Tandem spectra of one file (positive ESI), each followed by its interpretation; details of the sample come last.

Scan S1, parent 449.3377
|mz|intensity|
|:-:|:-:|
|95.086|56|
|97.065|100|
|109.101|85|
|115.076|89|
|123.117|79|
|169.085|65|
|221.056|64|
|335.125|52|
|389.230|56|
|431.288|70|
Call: Tentative composition C26H45N2O4+. RT = 717 s

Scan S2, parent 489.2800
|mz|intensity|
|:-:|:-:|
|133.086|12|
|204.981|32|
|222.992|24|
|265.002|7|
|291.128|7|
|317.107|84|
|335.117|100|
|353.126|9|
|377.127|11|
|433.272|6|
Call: Fragments with one fitting formula: 133.086 C6H13O3+. Formula: undetermined. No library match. RT = 724 s

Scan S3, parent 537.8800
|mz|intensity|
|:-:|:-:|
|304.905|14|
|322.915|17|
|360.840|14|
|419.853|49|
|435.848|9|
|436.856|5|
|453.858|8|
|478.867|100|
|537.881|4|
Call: Likely inorganic or metal-containing ion. RT = 711 s

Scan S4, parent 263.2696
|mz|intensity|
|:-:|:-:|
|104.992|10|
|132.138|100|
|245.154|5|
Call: Tentative composition C14H35N2O2+. RT = 722 s.
Annotated peaks: 132.138 = C7H18NO+

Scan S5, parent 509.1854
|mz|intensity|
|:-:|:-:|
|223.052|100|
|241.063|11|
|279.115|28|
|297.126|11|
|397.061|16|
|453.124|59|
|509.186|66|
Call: Likely metal adduct ion. RT = 742 s

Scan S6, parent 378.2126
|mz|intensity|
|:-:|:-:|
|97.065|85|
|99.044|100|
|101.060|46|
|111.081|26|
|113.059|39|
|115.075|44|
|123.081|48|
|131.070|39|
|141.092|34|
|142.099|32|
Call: Tentative composition C17H32NO8+. The call may need more than this one scan. RT = 702 s.
Annotated peaks: 97.065 = C6H9O+ | 99.044 = C5H7O2+ | 101.060 = C5H9O2+ | 111.081 = C7H11O+ | 113.059 = C6H9O2+ | 115.075 = C6H11O2+ | 123.081 = C8H11O+ | 131.070 = C6H11O3+

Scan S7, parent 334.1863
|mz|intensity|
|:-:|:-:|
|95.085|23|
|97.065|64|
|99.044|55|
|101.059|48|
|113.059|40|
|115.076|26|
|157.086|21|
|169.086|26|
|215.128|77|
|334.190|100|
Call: Likely formula C15H24O7 ([M+NH4]+, ion C15H28NO7+). A better scan would help confirm this. RT = 744 s.
Annotated peaks: 95.085 = C7H11+ | 97.065 = C6H9O+ | 99.044 = C5H7O2+ | 101.059 = C5H9O2+ | 113.059 = C6H9O2+ | 115.076 = C6H11O2+ | 157.086 = C8H13O3+ | 169.086 = C9H13O3+ | 215.128 = C11H19O4+ | 334.190 = C15H28NO7+ precursor

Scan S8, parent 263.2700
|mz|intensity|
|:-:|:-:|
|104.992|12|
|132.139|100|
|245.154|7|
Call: Tentative composition C14H35N2O2+. RT = 694 s.
Annotated peaks: 132.139 = C7H18NO+

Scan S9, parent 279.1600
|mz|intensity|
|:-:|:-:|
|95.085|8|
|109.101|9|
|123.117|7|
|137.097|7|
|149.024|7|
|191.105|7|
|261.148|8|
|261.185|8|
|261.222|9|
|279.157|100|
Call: Likely formula C16H22O4 ([M+H]+, ion C16H23O4+). RT = 697 s.
Annotated peaks: 95.085 = C7H11+ | 109.101 = C8H13+ | 123.117 = C9H15+ | 137.097 = C9H13O+ | 149.024 = C8H5O3+ | 261.148 = C16H21O3+ | 279.157 = C16H23O4+ precursor
Candidates for C16H22O4 [M+H]+, with the chance of each: Dibutyl phthalate, CCCCOC(=O)c1ccccc1C(=O)OCCCC (10%) | other (90%)

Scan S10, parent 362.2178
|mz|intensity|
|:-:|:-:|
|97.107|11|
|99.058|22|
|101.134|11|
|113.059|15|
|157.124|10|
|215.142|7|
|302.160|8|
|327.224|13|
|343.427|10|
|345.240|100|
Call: Composition C17H32NO7+; not identified further. A better scan would help confirm this. RT = 719 s

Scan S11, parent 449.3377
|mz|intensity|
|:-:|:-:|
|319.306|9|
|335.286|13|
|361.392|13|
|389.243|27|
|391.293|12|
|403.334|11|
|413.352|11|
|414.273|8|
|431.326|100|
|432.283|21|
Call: Tentative composition C26H45N2O4+. RT = 717 s.
Annotated peaks: 403.334 = C25H43N2O2+ | 431.326 = C26H43N2O3+

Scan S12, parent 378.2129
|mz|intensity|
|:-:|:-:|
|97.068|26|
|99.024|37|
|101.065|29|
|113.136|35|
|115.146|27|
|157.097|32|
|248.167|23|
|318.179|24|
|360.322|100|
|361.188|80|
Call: Tentative composition C17H32NO8+. A better scan would help confirm this. RT = 744 s

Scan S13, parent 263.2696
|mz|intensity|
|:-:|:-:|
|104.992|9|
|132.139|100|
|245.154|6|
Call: Tentative composition C14H35N2O2+. RT = 710 s.
Annotated peaks: 132.139 = C7H18NO+

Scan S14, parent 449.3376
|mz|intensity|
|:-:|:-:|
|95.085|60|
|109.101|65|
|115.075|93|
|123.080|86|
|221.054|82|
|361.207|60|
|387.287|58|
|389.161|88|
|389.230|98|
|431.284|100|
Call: Tentative composition C26H45N2O4+. A better scan would help confirm this. RT = 704 s

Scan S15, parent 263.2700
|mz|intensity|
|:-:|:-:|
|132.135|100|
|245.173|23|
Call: Tentative composition C14H35N2O2+. A better scan would help confirm this. Some main peaks are unassigned, so the spectrum may be mixed. RT = 695 s

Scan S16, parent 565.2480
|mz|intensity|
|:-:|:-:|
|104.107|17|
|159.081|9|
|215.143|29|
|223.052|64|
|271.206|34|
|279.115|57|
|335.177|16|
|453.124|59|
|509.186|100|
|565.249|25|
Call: Tentative composition C29H43O7P2+. RT = 740 s.
Annotated peaks: 159.081 = C11H11O+ | 215.143 = C15H19O+ | 223.052 = C11H12O3P+ | 271.206 = C19H27O+ | 279.115 = C15H20O3P+ | 335.177 = C19H28O3P+ | 453.124 = C21H27O7P2+ | 509.186 = C25H35O7P2+ | 565.249 = C29H43O7P2+ precursor

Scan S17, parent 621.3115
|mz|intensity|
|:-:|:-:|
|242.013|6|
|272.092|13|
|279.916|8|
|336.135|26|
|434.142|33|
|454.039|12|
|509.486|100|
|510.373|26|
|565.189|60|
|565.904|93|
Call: Composition C33H51O7P2+; not identified further. A better scan would help confirm this. Some main peaks are unassigned, so the spectrum may be mixed. RT = 728 s

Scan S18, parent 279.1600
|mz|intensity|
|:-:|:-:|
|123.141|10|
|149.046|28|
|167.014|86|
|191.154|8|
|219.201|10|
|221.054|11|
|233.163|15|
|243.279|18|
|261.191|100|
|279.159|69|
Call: Tentative composition C16H23O4+. A better scan would help confirm this. Some main peaks are unassigned, so the spectrum may be mixed. RT = 710 s

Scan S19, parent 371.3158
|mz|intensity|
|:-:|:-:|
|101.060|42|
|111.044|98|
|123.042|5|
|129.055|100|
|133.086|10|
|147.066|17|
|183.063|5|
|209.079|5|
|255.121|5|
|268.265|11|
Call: Tentatively Di(2-ethylhexyl) adipate, CCCCC(CC)COC(=O)CCCCC(=O)OCC(CC)CCCC (C22H42O4, [M+H]+). Class: Fatty Acyls. RT = 715 s.
Annotated peaks: 101.060 = C5H9O2+ | 111.044 = C6H7O2+ | 129.055 = C6H9O3+ | 147.066 = C6H11O4+
Candidates for C22H42O4 [M+H]+, with the chance of each: Di(2-ethylhexyl) adipate, CCCCC(CC)COC(=O)CCCCC(=O)OCC(CC)CCCC (67%) | Dioctyl adipate, CCCCCCCCOC(=O)CCCCC(=O)OCCCCCCCC (11%) | other (22%)

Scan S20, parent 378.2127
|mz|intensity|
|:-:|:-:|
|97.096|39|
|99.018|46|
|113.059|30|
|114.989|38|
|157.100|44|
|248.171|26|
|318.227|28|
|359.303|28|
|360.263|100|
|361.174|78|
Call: Tentative composition C17H32NO8+. A better scan would help confirm this. RT = 729 s

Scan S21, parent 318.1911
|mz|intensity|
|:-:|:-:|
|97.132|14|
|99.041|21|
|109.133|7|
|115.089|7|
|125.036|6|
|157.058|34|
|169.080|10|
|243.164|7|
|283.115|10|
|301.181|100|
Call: Composition C15H28NO6+; not identified further. A better scan would help confirm this. Some main peaks are unassigned, so the spectrum may be mixed. RT = 709 s

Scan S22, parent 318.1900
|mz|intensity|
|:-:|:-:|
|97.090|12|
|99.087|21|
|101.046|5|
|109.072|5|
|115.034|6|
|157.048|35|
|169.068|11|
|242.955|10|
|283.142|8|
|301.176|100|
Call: Composition C15H28NO6+; not identified further. A better scan would help confirm this. Some main peaks are unassigned, so the spectrum may be mixed. RT = 697 s

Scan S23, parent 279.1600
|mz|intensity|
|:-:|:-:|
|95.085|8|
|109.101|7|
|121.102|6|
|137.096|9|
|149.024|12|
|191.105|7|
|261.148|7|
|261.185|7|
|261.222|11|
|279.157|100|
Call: Tentative composition C16H23O4+. RT = 710 s.
Annotated peaks: 95.085 = C7H11+ | 109.101 = C8H13+ | 121.102 = C9H13+ | 137.096 = C9H13O+ | 149.024 = C8H5O3+ | 261.148 = C16H21O3+ | 279.157 = C16H23O4+ precursor

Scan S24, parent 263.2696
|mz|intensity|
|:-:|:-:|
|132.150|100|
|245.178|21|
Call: Tentative composition C14H35N2O2+. A better scan would help confirm this. Some main peaks are unassigned, so the spectrum may be mixed. RT = 711 s

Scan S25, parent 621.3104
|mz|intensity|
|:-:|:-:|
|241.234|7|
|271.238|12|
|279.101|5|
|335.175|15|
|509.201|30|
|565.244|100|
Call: Composition C33H51O7P2+; not identified further. A better scan would help confirm this. RT = 737 s

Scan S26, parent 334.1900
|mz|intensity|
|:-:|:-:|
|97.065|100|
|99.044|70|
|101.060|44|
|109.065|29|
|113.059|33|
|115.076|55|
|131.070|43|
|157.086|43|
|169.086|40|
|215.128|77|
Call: Fragments with one fitting formula: 115.076 C6H11O2+, 109.065 C7H9O+, 99.044 C5H7O2+. Formula: undetermined. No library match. RT = 703 s

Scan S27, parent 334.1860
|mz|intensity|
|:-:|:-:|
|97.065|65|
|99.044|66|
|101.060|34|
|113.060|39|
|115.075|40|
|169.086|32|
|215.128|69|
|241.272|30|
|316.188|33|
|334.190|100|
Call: Tentative composition C15H28NO7+. A better scan would help confirm this. RT = 718 s.
Annotated peaks: 97.065 = C6H9O+ | 99.044 = C5H7O2+ | 101.060 = C5H9O2+ | 113.060 = C6H9O2+ | 115.075 = C6H11O2+ | 169.086 = C9H13O3+ | 215.128 = C11H19O4+ | 334.190 = C15H28NO7+ precursor

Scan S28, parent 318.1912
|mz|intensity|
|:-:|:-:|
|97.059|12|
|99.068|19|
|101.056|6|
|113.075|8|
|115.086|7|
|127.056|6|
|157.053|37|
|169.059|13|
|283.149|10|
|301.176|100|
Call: Composition C15H28NO6+; not identified further. A better scan would help confirm this. RT = 720 s

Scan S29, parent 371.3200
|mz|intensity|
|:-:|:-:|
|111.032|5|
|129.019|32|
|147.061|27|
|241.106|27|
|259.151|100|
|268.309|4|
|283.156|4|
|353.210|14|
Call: Likely siloxane background ion. A better scan would help confirm this. RT = 707 s

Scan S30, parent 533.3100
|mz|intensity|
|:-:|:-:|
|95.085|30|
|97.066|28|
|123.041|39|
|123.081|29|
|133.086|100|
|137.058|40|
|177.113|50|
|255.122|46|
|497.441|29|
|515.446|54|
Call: Fragments with one fitting formula: 133.086 C6H13O3+, 97.066 C6H9O+, 95.085 C7H11+. Commonly read as 133.086 (polyethylene glycol unit), though other structures fit. Formula: undetermined. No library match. RT = 723 s

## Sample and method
Instrument: LTQ Velos ETD
Study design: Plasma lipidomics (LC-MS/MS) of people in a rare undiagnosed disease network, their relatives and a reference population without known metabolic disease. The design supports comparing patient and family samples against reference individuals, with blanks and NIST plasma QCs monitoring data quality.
Run type: pooled QC
Method: LC-MS/MS lipidomics positive mode
Study: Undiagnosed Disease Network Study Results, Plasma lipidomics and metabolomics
